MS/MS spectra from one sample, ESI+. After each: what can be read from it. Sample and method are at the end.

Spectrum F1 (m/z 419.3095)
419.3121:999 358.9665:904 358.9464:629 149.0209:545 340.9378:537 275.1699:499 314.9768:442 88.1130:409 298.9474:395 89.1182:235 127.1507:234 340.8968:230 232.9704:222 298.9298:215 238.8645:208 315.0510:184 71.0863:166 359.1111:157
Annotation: Low-mass fragments fit 88.1130 C5H14N+, 71.0863 C5H11+. RT 10.1 min.

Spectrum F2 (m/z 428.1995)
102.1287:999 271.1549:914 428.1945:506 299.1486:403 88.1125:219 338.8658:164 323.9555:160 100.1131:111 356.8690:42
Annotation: Low-mass fragments fit 102.1287 C6H16N+, 100.1131 C6H14N+, 88.1125 C5H14N+. Formula candidates: C23H30N3O3S+ (77% of fragment height). RT 12.5 min.

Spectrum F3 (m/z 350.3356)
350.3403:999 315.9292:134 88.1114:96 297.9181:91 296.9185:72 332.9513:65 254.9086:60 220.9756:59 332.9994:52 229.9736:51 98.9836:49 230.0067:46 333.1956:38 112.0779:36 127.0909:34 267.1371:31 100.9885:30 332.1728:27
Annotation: Low-mass fragments fit 88.1114 C5H14N+. RT 13.2 min.

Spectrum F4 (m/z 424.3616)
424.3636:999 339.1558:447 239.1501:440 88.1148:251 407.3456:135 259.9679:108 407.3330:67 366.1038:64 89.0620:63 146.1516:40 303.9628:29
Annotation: Best ion formula, uncertain: C22H50NO6+. The call may need more than this one scan. RT 11.3 min.

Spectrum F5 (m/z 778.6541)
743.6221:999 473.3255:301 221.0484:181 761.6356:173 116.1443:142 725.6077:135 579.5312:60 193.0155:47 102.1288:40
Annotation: Neutral losses: H2O + NH3 to 743.6221. Low-mass fragments fit 116.1443 C7H18N+. RT 11.5 min.

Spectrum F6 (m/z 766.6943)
766.6898:999[precursor] 581.5434:496 521.4559:257[C33H61O4+] 467.4106:198[C29H55O4+] 549.4875:172[C35H65O4+] 579.5348:109[C37H71O4+ loss of C10H21NO2] 102.1292:84 495.4476:82 577.5176:65[C37H69O4+ loss of C10H23NO2] 580.5308:53[C36H70NO4+ loss of C11H22O2] 493.4258:46[C31H57O4+] 103.1295:38 523.4656:34 88.1141:33 707.5164:26 580.5708:24[C37H74NO3+ loss of C10H18O3]
Annotation: Ion formula C47H92NO6+; adduct and structure open. Likely class: Glycerolipids. Confidence 0.98. RT 9.8 min.

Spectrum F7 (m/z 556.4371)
556.4418:999[precursor] 371.2283:227[C16H35O9+ loss of C12H27N] 413.2595:122 177.1124:45[C8H17O4+] 414.2696:43[C18H40NO9+ loss of C10H22] 498.2973:42 539.4202:33[C28H59O9+ loss of NH3] 133.0879:33 496.1934:26 539.3942:25 283.1864:24 471.2285:20 89.0598:20[C4H9O2+] 315.1819:17 539.4563:11 538.1720:11 221.1383:10[C10H21O5+] 102.1261:10
Annotation: Tentatively Octaethylene glycol monododecyl ether, CCCCCCCCCCCCOCCOCCOCCOCCOCCOCCOCCOCCO or a related isomer (C28H58O9, [M+NH4]+). Confidence 0.55. RT 12.1 min.

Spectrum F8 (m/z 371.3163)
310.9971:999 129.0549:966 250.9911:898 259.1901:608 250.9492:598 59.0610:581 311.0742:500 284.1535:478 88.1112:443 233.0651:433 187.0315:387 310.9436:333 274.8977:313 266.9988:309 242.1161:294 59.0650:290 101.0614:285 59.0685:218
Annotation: Low-mass fragments fit 88.1112 C5H14N+, 59.0610 C2H7N2+. RT 9.7 min.

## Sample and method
Material: lipid standards
Method: QTOF positive mode
Run type: standard
Project: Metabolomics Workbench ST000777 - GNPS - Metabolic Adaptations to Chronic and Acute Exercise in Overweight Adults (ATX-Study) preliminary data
